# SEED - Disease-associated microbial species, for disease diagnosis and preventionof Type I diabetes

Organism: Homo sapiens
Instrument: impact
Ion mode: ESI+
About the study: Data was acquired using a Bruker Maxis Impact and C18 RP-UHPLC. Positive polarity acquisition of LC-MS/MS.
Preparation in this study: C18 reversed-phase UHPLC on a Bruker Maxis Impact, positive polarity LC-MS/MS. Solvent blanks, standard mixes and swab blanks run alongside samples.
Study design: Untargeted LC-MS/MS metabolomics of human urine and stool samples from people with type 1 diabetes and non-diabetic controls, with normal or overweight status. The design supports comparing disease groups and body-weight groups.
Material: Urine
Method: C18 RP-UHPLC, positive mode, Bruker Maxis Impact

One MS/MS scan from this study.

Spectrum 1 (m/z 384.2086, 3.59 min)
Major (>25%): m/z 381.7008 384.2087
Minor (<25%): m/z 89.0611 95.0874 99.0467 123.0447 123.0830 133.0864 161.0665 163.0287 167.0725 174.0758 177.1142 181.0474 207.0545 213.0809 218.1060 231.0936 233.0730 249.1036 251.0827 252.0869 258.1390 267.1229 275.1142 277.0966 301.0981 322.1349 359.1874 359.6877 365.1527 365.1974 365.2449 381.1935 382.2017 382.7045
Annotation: Small ions: 95.0874 C7H11+, 89.0611 C4H9O2+. Commonly read as 89.0611 (polyethylene glycol unit), though other structures fit.
